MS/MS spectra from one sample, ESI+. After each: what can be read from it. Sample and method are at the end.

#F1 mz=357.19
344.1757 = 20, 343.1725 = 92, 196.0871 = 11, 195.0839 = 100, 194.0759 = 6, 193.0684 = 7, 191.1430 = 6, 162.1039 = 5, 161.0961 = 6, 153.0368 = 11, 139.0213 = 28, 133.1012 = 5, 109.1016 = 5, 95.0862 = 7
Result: Fragments with one fitting formula: 109.1016 C8H13+, 95.0862 C7H11+. Retention 1984 s.

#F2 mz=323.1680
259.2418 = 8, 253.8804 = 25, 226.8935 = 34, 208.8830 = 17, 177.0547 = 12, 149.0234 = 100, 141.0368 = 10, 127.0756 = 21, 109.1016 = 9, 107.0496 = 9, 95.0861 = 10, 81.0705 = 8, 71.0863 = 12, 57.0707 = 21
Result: Fragments with one fitting formula: 127.0756 C7H11O2+, 109.1016 C8H13+, 107.0496 C7H7O+, 95.0861 C7H11+, 81.0705 C6H9+, 71.0863 C5H11+. Retention 1985 s.

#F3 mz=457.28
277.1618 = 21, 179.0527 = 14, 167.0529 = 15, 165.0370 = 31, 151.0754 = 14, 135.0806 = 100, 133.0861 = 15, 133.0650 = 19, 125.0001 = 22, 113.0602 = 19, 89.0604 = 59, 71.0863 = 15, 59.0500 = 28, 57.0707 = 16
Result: Fragments with one fitting formula: 135.0806 C9H11O+, 113.0602 C6H9O2+, 89.0604 C4H9O2+, 71.0863 C5H11+, 59.0500 C3H7O+. Retention 1984 s.

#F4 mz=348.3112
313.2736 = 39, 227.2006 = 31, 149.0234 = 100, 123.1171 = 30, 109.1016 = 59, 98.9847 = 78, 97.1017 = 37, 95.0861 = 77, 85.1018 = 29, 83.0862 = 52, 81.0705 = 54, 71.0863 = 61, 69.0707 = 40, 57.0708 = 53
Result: Fragments with one fitting formula: 123.1171 C9H15+, 109.1016 C8H13+, 97.1017 C7H13+, 95.0861 C7H11+, 85.1018 C6H13+, 83.0862 C6H11+, 81.0705 C6H9+, 71.0863 C5H11+, 69.0707 C5H9+. Retention 1984 s.

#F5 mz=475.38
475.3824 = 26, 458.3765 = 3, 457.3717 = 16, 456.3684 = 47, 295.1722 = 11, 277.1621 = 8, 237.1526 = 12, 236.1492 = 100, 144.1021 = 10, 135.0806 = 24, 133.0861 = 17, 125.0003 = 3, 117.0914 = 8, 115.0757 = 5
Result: Fragments with one fitting formula: 117.0914 C6H13O2+. Retention 1988 s.

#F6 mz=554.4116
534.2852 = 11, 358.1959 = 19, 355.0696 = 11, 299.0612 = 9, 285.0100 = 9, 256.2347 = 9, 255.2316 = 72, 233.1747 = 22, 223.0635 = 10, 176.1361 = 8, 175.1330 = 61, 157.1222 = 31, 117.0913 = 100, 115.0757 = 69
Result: Fragments with one fitting formula: 117.0913 C6H13O2+, 115.0757 C6H11O2+. Retention 1982 s.

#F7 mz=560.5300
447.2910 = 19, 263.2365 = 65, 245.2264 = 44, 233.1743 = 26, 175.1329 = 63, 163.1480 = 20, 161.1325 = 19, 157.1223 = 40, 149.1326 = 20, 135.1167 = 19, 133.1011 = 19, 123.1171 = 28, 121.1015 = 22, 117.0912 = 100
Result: Fragments with one fitting formula: 149.1326 C11H17+, 123.1171 C9H15+, 121.1015 C9H13+, 117.0912 C6H13O2+. Retention 1990 s.

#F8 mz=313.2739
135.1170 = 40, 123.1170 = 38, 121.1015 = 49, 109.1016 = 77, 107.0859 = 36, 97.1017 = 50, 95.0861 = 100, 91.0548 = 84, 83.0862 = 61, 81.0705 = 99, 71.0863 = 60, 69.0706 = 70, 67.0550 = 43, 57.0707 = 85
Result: Fragments with one fitting formula: 123.1170 C9H15+, 109.1016 C8H13+, 107.0859 C8H11+, 97.1017 C7H13+, 95.0861 C7H11+, 91.0548 C7H7+, 83.0862 C6H11+, 81.0705 C6H9+, 71.0863 C5H11+, 69.0706 C5H9+, 67.0550 C5H7+. Retention 1991 s.

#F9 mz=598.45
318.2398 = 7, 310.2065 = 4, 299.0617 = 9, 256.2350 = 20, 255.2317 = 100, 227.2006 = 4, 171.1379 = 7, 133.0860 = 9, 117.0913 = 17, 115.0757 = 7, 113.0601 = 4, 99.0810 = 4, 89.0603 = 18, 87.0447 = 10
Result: Fragments with one fitting formula: 117.0913 C6H13O2+, 115.0757 C6H11O2+, 89.0603 C4H9O2+, 87.0447 C4H7O2+. Retention 1989 s.

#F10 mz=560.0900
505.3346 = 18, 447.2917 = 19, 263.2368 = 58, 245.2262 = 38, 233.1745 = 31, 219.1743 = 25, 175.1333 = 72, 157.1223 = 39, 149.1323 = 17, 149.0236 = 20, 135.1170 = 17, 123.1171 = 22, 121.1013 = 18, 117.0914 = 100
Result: Fragments with one fitting formula: 135.1170 C10H15+, 123.1171 C9H15+, 121.1013 C9H13+, 117.0914 C6H13O2+. Retention 1991 s.

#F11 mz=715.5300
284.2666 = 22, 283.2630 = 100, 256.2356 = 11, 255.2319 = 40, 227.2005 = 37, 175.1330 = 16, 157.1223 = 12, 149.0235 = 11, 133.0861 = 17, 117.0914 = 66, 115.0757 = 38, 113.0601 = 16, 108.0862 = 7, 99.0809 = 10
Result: Fragments with one fitting formula: 117.0914 C6H13O2+, 115.0757 C6H11O2+, 113.0601 C6H9O2+, 99.0809 C6H11O+. Retention 1992 s.

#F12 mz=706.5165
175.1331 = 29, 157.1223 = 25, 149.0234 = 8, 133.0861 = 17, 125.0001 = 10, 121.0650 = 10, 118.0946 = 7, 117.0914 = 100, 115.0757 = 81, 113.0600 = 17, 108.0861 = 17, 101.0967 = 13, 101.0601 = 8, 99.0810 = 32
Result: Fragments with one fitting formula: 121.0650 C8H9O+, 117.0914 C6H13O2+, 115.0757 C6H11O2+, 113.0600 C6H9O2+, 101.0967 C6H13O+, 101.0601 C5H9O2+, 99.0810 C6H11O+. Retention 1988 s.

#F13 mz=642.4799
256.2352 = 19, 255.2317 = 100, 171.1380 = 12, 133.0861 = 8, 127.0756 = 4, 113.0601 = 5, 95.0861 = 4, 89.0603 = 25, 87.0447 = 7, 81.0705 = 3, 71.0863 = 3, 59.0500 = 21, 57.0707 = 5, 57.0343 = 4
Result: Fragments with one fitting formula: 113.0601 C6H9O2+, 89.0603 C4H9O2+, 87.0447 C4H7O2+, 59.0500 C3H7O+. Retention 1983 s.

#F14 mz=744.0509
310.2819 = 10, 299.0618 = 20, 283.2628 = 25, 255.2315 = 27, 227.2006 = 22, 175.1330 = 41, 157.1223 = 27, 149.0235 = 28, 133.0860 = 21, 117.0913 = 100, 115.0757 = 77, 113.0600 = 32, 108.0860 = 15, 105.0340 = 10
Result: Fragments with one fitting formula: 117.0913 C6H13O2+, 115.0757 C6H11O2+, 113.0600 C6H9O2+. Retention 1984 s.

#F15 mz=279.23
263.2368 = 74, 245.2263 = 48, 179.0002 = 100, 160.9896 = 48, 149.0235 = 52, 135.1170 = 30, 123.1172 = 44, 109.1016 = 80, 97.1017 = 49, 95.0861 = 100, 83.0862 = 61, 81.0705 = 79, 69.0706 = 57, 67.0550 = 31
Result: Fragments with one fitting formula: 97.1017 C7H13+, 83.0862 C6H11+, 69.0706 C5H9+, 67.0550 C5H7+. Retention 1996 s.

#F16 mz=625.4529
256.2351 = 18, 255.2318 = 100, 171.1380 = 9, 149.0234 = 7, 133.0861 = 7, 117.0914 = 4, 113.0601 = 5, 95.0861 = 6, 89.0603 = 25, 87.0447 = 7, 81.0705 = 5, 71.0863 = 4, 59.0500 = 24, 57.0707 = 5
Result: Fragments with one fitting formula: 95.0861 C7H11+, 89.0603 C4H9O2+, 87.0447 C4H7O2+, 59.0500 C3H7O+, 57.0707 C4H9+. Retention 1987 s.

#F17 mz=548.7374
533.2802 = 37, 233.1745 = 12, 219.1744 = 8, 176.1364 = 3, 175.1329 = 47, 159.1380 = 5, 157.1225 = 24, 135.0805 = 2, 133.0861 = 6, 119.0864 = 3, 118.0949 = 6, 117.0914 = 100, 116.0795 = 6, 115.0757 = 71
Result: Fragments with one fitting formula: 117.0914 C6H13O2+, 115.0757 C6H11O2+. Retention 1989 s.

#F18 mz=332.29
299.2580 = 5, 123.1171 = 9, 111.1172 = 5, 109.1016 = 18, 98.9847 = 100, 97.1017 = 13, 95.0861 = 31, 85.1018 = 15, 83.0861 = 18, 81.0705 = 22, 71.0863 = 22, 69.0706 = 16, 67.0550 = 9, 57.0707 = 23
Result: Fragments with one fitting formula: 123.1171 C9H15+, 111.1172 C8H15+, 109.1016 C8H13+, 97.1017 C7H13+, 95.0861 C7H11+, 85.1018 C6H13+, 83.0861 C6H11+, 81.0705 C6H9+, 71.0863 C5H11+, 69.0706 C5H9+, 67.0550 C5H7+. Retention 1988 s.

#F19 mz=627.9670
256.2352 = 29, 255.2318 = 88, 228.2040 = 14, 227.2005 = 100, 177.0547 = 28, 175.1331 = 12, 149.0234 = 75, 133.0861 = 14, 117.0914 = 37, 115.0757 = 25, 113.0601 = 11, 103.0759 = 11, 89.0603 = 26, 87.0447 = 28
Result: Fragments with one fitting formula: 117.0914 C6H13O2+, 115.0757 C6H11O2+, 113.0601 C6H9O2+, 103.0759 C5H11O2+, 89.0603 C4H9O2+, 87.0447 C4H7O2+. Retention 1986 s.

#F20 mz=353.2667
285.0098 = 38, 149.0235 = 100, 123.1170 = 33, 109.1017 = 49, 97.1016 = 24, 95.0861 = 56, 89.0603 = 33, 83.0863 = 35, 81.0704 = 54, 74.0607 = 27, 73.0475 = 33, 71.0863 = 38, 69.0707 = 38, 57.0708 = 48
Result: Fragments with one fitting formula: 123.1170 C9H15+, 109.1017 C8H13+, 97.1016 C7H13+, 95.0861 C7H11+, 89.0603 C4H9O2+, 83.0863 C6H11+, 81.0704 C6H9+, 74.0607 C3H8NO+, 71.0863 C5H11+, 69.0707 C5H9+. Retention 1985 s.

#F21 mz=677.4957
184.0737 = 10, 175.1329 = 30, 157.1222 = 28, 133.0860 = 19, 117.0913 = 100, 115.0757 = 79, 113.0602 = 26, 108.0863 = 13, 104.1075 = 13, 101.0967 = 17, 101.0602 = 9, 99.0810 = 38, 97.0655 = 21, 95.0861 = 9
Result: Fragments with one fitting formula: 117.0913 C6H13O2+, 115.0757 C6H11O2+, 113.0602 C6H9O2+, 104.1075 C5H14NO+, 101.0967 C6H13O+, 101.0602 C5H9O2+, 99.0810 C6H11O+, 97.0655 C6H9O+, 95.0861 C7H11+. Retention 1982 s.

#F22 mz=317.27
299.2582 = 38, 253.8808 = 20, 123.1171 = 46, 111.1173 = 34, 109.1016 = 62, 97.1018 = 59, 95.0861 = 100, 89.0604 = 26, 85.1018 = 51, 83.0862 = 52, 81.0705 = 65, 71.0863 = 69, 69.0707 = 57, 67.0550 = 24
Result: Fragments with one fitting formula: 111.1173 C8H15+, 109.1016 C8H13+, 97.1018 C7H13+, 95.0861 C7H11+, 89.0604 C4H9O2+, 85.1018 C6H13+, 83.0862 C6H11+, 81.0705 C6H9+, 71.0863 C5H11+, 69.0707 C5H9+, 67.0550 C5H7+. Retention 1988 s.

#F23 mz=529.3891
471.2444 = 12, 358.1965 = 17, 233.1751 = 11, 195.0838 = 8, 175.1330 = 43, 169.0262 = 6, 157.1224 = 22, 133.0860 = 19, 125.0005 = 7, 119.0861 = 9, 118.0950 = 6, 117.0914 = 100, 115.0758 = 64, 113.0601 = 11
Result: Fragments with one fitting formula: 119.0861 C9H11+, 117.0914 C6H13O2+, 115.0758 C6H11O2+, 113.0601 C6H9O2+. Retention 1992 s.

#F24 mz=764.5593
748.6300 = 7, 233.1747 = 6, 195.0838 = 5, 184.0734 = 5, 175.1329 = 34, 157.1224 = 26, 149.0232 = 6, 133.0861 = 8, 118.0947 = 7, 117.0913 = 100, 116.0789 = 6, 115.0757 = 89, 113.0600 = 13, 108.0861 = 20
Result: Fragments with one fitting formula: 117.0913 C6H13O2+, 115.0757 C6H11O2+, 113.0600 C6H9O2+. Retention 1993 s.

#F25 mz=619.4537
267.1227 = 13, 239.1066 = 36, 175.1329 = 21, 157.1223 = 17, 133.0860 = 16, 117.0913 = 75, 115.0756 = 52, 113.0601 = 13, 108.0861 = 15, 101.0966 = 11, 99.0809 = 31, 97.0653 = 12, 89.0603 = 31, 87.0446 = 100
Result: Fragments with one fitting formula: 117.0913 C6H13O2+, 115.0756 C6H11O2+, 113.0601 C6H9O2+, 101.0966 C6H13O+, 99.0809 C6H11O+, 97.0653 C6H9O+, 89.0603 C4H9O2+, 87.0446 C4H7O2+. Retention 1982 s.

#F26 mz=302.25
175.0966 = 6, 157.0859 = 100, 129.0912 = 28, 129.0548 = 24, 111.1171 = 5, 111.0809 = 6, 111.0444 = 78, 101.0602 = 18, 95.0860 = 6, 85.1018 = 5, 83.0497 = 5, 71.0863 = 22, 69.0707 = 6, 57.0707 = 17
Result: Fragments with one fitting formula: 111.1171 C8H15+, 111.0809 C7H11O+, 101.0602 C5H9O2+, 95.0860 C7H11+, 83.0497 C5H7O+, 71.0863 C5H11+, 69.0707 C5H9+. Retention 1996 s.

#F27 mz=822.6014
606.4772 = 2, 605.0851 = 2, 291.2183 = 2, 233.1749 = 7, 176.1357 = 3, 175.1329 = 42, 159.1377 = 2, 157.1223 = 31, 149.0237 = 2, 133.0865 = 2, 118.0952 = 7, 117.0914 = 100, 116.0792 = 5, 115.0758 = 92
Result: Fragments with one fitting formula: 117.0914 C6H13O2+, 115.0758 C6H11O2+. Retention 1983 s.

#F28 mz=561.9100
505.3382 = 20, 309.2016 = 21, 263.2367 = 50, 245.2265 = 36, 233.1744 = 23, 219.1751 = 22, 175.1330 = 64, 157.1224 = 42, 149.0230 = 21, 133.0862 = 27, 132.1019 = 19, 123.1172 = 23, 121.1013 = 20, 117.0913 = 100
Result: Fragments with one fitting formula: 123.1172 C9H15+, 121.1013 C9H13+, 117.0913 C6H13O2+. Retention 1989 s.

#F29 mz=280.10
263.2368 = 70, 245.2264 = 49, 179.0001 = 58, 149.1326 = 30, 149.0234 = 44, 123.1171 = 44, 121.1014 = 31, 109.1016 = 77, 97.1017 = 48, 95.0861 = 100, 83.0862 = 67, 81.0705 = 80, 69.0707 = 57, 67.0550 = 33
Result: Fragments with one fitting formula: 149.1326 C11H17+, 123.1171 C9H15+, 121.1014 C9H13+, 109.1016 C8H13+, 97.1017 C7H13+, 95.0861 C7H11+, 83.0862 C6H11+, 81.0705 C6H9+, 69.0707 C5H9+, 67.0550 C5H7+. Retention 1996 s.

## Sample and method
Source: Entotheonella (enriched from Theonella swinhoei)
Mass spectrometer: Q Exactive
Study: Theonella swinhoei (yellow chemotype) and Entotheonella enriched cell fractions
